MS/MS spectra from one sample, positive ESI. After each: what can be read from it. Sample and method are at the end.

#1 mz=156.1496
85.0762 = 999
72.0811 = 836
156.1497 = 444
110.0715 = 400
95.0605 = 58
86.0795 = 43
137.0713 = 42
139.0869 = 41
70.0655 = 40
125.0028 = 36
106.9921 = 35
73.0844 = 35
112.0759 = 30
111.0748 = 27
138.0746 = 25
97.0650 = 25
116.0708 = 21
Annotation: Best ion formula, uncertain: C8H18N3+. This spectrum alone may not be enough to confirm it. RT = 0.3 min.
Assigned peaks: m/z 156.1497 precursor; m/z 85.0762 C4H9N2+ loss of C4H9N; m/z 72.0811 C4H10N+ loss of C4H8N2; m/z 70.0655 C4H8N+ loss of C4H10N2

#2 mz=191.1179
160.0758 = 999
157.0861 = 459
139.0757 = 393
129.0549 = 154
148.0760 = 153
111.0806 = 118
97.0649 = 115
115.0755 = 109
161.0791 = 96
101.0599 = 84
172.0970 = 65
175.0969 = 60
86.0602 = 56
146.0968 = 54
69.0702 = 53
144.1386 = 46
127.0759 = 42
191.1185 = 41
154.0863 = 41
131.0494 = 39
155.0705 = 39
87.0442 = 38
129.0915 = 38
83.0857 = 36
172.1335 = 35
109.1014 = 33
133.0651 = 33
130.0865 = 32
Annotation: [M+H]+ of C11H14N2O; best candidate, uncertain: N-Methylserotonin, CNCCc1c[nH]c2ccc(O)cc12. RT = 0.5 min.
Assigned peaks: m/z 191.1185 precursor; m/z 160.0758 C10H10NO+ loss of CH5N; m/z 148.0760 C9H10NO+ loss of C2H5N; m/z 146.0968 C10H12N+ loss of CH3NO; m/z 111.0806 C7H11O+ loss of C4H4N2; m/z 97.0649 C6H9O+ loss of C5H6N2; m/z 86.0602 C4H8NO+; m/z 69.0702 C5H9+
Candidates for C11H14N2O [M+H]+, with the chance of each: N-Methylserotonin, CNCCc1c[nH]c2ccc(O)cc12, p=58%; Norpsilocin, CNCCc1c[nH]c2cccc(O)c12, p=8%; other, p=34%

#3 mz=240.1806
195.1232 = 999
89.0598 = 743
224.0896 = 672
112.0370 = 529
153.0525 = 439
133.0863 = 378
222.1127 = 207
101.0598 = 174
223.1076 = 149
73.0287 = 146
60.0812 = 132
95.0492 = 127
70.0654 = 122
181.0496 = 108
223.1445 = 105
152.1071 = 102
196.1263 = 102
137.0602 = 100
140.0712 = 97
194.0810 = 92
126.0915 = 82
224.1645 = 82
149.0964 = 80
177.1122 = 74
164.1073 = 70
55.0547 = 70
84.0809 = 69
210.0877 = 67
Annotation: Ion formula C10H26NO5+; adduct and structure open. This scan alone may not settle the call. RT = 0.6 min

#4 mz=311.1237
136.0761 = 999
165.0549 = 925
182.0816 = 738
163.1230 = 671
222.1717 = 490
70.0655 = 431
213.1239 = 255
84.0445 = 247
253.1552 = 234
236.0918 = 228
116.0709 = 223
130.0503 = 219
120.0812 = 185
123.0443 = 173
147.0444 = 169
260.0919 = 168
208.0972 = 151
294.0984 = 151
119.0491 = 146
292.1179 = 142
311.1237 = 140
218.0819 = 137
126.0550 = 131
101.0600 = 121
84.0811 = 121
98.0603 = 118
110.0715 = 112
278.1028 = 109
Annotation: Likely Glutamyltyrosine, NC(CCC(=O)NC(Cc1ccc(O)cc1)C(=O)O)C(=O)O (C14H18N2O6, [M+H]+). RT = 0.6 min.
Assigned peaks: m/z 311.1237 precursor; m/z 294.0984 C14H16NO6+ loss of NH3; m/z 236.0918 C12H14NO4+ (*CCC(=O)NC(Cc1ccc(O)cc1)C(=O)O); m/z 218.0819 C12H12NO3+ loss of C2H7NO3; m/z 213.1239 C10H17N2O3+ loss of C4H2O3; m/z 208.0972 C11H14NO3+; m/z 182.0816 C9H12NO3+ (*NC(Cc1ccc(O)cc1)C(=O)O); m/z 165.0549 C9H9O3+ (*C(Cc1ccc(O)cc1)C(=O)O); m/z 163.1230 C10H15N2+; m/z 147.0444 C9H7O2+; m/z 136.0761 C8H10NO+ tyrosine immonium; m/z 130.0503 C5H8NO3+ (*C(=O)CCC(N)C(=O)O); m/z 126.0550 C6H8NO2+; m/z 123.0443 C7H7O2+; m/z 120.0812 C8H10N+ phenylalanine immonium; m/z 119.0491 C8H7O+; m/z 116.0709 C5H10NO2+; m/z 101.0600 C5H9O2+; m/z 98.0603 C5H8NO+; m/z 84.0811 C5H10N+; m/z 84.0445 C4H6NO+; m/z 70.0655 C4H8N+
Candidates for C14H18N2O6 [M+H]+, with the chance of each: Glutamyltyrosine, NC(CCC(=O)NC(Cc1ccc(O)cc1)C(=O)O)C(=O)O, p=88%; other, p=12%

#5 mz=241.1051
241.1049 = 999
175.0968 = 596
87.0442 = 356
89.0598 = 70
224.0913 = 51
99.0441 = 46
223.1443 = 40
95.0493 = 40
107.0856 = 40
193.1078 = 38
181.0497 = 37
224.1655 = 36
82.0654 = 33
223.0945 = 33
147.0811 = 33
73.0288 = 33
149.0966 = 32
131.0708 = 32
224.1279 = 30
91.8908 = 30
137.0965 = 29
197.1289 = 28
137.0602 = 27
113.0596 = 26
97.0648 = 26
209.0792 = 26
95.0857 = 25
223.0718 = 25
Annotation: By mass alone: 131.0708 C6H11O3+, 107.0856 C8H11+, 99.0441 C5H7O2+, 89.0598 C4H9O2+, 87.0442 C4H7O2+, 82.0654 C5H8N+, 73.0288 C3H5O2+. Candidate ion formulas, none certain: C10H18NaO5+, score 0.30. RT = 0.7 min

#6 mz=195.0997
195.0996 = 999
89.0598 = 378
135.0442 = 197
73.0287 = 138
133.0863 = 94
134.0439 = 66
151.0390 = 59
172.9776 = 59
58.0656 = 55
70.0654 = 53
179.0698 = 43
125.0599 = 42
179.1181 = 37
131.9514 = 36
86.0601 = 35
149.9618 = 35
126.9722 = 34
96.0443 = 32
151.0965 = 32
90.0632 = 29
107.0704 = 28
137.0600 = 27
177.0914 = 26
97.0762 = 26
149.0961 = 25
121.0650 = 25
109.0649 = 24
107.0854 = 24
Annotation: By mass alone: 133.0863 C6H13O3+, 125.0599 C7H9O2+, 121.0650 C8H9O+, 109.0649 C7H9O+, 107.0854 C8H11+, 107.0704 C4H11O3+, 89.0598 C4H9O2+, 86.0601 C4H8NO+, 73.0287 C3H5O2+, 70.0654 C4H8N+, 58.0656 C3H8N+. Often a marker: 133.0863 (polyethylene glycol unit), 89.0598 (polyethylene glycol unit); isomers are possible. RT = 0.9 min

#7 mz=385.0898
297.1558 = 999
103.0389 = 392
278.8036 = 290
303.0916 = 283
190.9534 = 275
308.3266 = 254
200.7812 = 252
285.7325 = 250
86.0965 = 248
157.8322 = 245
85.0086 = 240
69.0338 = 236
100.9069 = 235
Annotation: By mass alone: 103.0389 C4H7O3+, 86.0965 C5H12N+, 69.0338 C4H5O+. Often a marker: 86.0965 (leucine or isoleucine immonium); isomers are possible. RT = 2.1 min

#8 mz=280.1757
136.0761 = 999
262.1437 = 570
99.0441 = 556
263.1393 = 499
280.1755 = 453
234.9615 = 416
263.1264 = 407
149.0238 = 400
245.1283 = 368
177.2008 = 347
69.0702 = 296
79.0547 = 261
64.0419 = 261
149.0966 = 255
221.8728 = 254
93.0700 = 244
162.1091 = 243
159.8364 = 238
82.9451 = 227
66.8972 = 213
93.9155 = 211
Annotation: Best ion formula, uncertain: C12H26NO6+. This ion alone may not settle the call. RT = 2.2 min

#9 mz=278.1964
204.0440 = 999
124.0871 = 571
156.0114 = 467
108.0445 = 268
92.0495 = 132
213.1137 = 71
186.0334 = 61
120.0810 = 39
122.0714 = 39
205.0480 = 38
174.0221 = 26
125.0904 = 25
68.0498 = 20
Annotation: Best ion formula, uncertain: C13H28NO5+. This ion alone may not settle the call. Much of the strong signal is not assigned to this ion. RT = 2.4 min

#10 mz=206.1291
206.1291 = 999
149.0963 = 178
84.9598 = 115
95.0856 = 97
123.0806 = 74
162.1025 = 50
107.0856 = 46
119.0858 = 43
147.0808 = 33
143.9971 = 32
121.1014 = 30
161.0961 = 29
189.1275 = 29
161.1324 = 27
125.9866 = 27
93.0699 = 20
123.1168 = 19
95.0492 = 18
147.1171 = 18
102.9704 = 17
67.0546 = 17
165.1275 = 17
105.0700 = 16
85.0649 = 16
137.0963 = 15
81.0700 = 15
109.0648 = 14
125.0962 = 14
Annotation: Best ion formula, uncertain: C11H16N3O+. RT = 2.6 min.
Assigned peaks: m/z 206.1291 precursor; m/z 162.1025 C9H12N3+ loss of C2H4O; m/z 149.0963 C10H13O+ loss of CH3N3; m/z 147.0808 C10H11O+ loss of CH5N3; m/z 137.0963 C9H13O+ loss of C2H3N3; m/z 125.0962 C8H13O+ loss of C3H3N3; m/z 123.1168 C9H15+ loss of C2HN3O; m/z 123.0806 C8H11O+ loss of C3H5N3; m/z 121.1014 C9H13+ loss of C2H3N3O; m/z 119.0858 C9H11+ loss of C2H5N3O; m/z 109.0648 C7H9O+ loss of C4H7N3; m/z 107.0856 C8H11+ loss of C3H5N3O; m/z 105.0700 C8H9+; m/z 95.0856 C7H11+; m/z 95.0492 C6H7O+; m/z 93.0699 C7H9+; m/z 85.0649 C5H9O+; m/z 81.0700 C6H9+; m/z 67.0546 C5H7+

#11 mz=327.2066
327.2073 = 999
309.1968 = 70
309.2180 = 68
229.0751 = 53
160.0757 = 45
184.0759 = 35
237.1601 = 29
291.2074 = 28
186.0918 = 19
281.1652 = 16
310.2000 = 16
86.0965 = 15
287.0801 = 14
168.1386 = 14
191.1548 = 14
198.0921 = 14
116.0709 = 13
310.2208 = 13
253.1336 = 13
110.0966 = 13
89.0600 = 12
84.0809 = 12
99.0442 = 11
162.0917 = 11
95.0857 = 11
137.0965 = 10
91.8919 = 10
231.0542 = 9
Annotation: Losses from the precursor: H2O to 309.1968, C2H6O to 281.1652. By mass alone: 168.1386 C10H18NO+, 137.0965 C9H13O+, 116.0709 C5H10NO2+, 110.0966 C7H12N+, 99.0442 C5H7O2+, 95.0857 C7H11+, 89.0600 C4H9O2+, 86.0965 C5H12N+, 84.0809 C5H10N+. Often a marker: 89.0600 (polyethylene glycol unit), 84.0809 (lysine or pipecolate immonium); isomers are possible. RT = 2.6 min

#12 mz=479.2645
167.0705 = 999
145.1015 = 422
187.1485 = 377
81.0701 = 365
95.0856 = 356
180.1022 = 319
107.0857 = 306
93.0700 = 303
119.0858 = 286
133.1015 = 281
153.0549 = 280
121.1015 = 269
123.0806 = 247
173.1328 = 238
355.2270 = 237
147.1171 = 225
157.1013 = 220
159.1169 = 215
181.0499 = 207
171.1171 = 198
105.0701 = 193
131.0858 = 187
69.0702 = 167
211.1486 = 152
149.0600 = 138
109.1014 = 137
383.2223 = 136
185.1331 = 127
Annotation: Likely formula C26H38O8 ([M+H]+, ion C26H39O8+). RT = 3.2 min.
Assigned peaks: m/z 383.2223 C24H31O4+ loss of C2H8O4; m/z 355.2270 C23H31O3+; m/z 211.1486 C16H19+; m/z 187.1485 C14H19+; m/z 185.1331 C14H17+; m/z 181.0499 C9H9O4+; m/z 173.1328 C13H17+; m/z 171.1171 C13H15+; m/z 167.0705 C9H11O3+; m/z 159.1169 C12H15+; m/z 157.1013 C12H13+; m/z 153.0549 C8H9O3+; m/z 149.0600 C9H9O2+; m/z 147.1171 C11H15+; m/z 145.1015 C11H13+; m/z 133.1015 C10H13+; m/z 131.0858 C10H11+; m/z 123.0806 C8H11O+; m/z 121.1015 C9H13+; m/z 119.0858 C9H11+; m/z 109.1014 C8H13+; m/z 107.0857 C8H11+; m/z 105.0701 C8H9+; m/z 95.0856 C7H11+; m/z 93.0700 C7H9+; m/z 81.0701 C6H9+; m/z 69.0702 C5H9+

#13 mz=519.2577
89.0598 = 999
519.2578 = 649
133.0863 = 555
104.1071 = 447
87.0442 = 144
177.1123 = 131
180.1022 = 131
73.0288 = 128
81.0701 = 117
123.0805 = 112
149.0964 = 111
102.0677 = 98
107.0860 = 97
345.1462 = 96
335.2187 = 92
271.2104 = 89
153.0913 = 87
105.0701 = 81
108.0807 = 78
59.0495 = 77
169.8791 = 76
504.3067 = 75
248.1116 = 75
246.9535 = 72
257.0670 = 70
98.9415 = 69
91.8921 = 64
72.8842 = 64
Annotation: Best ion formula, uncertain: C26H40NaO9+. This ion alone may not settle the call. RT = 3.4 min.
Assigned peaks: m/z 519.2578 precursor; m/z 335.2187 C18H32NaO4+; m/z 257.0670 C11H13O7+; m/z 177.1123 C8H17O4+; m/z 153.0913 C9H13O2+; m/z 149.0964 C10H13O+; m/z 133.0863 C6H13O3+; m/z 123.0805 C8H11O+; m/z 107.0860 C8H11+; m/z 105.0701 C8H9+; m/z 89.0598 C4H9O2+; m/z 87.0442 C4H7O2+; m/z 81.0701 C6H9+; m/z 73.0288 C3H5O2+; m/z 59.0495 C3H7O+

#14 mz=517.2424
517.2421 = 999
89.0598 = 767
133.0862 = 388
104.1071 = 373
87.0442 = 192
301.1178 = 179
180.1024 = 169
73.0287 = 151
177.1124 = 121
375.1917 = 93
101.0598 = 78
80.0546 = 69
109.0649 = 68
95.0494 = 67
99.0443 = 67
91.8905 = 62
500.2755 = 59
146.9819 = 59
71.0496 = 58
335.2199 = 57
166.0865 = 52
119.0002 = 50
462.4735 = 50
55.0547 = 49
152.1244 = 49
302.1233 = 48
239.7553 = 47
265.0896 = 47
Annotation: Best ion formula, uncertain: C26H38NaO9+. RT = 3.4 min.
Assigned peaks: m/z 517.2421 precursor; m/z 335.2199 C18H32NaO4+; m/z 265.0896 C8H18NaO8+; m/z 177.1124 C8H17O4+; m/z 133.0862 C6H13O3+; m/z 109.0649 C7H9O+; m/z 101.0598 C5H9O2+; m/z 99.0443 C5H7O2+; m/z 95.0494 C6H7O+; m/z 89.0598 C4H9O2+; m/z 87.0442 C4H7O2+; m/z 73.0287 C3H5O2+; m/z 71.0496 C4H7O+; m/z 55.0547 C4H7+

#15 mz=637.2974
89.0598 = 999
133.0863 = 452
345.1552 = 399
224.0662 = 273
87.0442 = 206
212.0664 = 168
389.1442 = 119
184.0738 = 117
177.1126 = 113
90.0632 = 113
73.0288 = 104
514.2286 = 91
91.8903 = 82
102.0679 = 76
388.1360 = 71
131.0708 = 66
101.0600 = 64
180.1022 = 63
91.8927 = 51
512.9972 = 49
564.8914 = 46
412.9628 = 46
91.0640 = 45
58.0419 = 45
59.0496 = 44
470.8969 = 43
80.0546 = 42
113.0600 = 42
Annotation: By mass alone: 133.0863 C6H13O3+, 131.0708 C6H11O3+, 101.0600 C5H9O2+, 89.0598 C4H9O2+, 87.0442 C4H7O2+, 73.0288 C3H5O2+. Often a marker: 133.0863 (polyethylene glycol unit), 89.0598 (polyethylene glycol unit); isomers are possible. RT = 3.4 min

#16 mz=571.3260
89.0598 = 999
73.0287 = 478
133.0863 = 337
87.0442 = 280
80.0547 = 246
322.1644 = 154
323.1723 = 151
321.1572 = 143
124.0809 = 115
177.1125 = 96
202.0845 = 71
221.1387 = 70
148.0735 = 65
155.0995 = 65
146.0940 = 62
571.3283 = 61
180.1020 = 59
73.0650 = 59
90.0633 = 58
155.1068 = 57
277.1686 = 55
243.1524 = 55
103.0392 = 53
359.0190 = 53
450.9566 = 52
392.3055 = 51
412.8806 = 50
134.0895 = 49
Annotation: Likely formula C32H44N4O4 ([M+Na]+, ion C32H44N4NaO4+). This ion alone may not settle the call. RT = 3.8 min.
Assigned peaks: m/z 571.3283 precursor; m/z 277.1686 C17H22N2Na+; m/z 202.0845 C10H13NNaO2+; m/z 180.1020 C10H14NO2+; m/z 155.1068 C9H15O2+; m/z 148.0735 C7H11NNaO+; m/z 146.0940 C8H13NNa+; m/z 103.0392 C4H7O3+; m/z 87.0442 C4H7O2+; m/z 73.0650 C4H9O+; m/z 73.0287 C3H5O2+

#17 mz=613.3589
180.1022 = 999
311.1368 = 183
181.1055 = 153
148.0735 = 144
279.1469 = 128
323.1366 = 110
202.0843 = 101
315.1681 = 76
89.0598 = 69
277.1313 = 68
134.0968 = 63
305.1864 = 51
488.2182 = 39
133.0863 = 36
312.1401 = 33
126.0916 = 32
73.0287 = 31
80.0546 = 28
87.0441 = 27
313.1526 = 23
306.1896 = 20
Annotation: By mass alone: 134.0968 C9H12N+, 89.0598 C4H9O2+. RT = 3.8 min

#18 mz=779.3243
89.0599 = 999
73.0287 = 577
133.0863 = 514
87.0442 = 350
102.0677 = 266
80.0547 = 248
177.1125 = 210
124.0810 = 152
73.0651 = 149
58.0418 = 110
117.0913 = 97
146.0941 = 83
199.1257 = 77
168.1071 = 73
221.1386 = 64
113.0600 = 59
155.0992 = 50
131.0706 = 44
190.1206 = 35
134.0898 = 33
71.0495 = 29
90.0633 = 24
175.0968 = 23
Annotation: By mass alone: 133.0863 C6H13O3+, 117.0913 C6H13O2+, 113.0600 C6H9O2+, 89.0599 C4H9O2+, 87.0442 C4H7O2+, 73.0651 C4H9O+, 73.0287 C3H5O2+. Often a marker: 133.0863 (polyethylene glycol unit), 89.0599 (polyethylene glycol unit); isomers are possible. RT = 4.2 min

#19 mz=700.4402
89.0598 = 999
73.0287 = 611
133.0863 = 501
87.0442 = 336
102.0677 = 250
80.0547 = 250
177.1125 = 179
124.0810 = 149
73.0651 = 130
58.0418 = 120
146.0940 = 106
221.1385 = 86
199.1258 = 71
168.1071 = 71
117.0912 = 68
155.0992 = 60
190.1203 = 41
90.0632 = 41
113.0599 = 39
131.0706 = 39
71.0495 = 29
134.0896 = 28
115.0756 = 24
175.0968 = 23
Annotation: By mass alone: 133.0863 C6H13O3+, 117.0912 C6H13O2+, 89.0598 C4H9O2+, 87.0442 C4H7O2+, 73.0651 C4H9O+, 73.0287 C3H5O2+. Often a marker: 133.0863 (polyethylene glycol unit), 89.0598 (polyethylene glycol unit); isomers are possible. Candidate ion formulas, none certain: C33H67NO12P+, score 0.19. RT = 4.2 min

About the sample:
Organism or sample type: Homo sapiens
MS platform: Q Exactive
Study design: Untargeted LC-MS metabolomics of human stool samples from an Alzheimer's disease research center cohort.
Material: stool
Title: U19 Stanford ADRC Samples
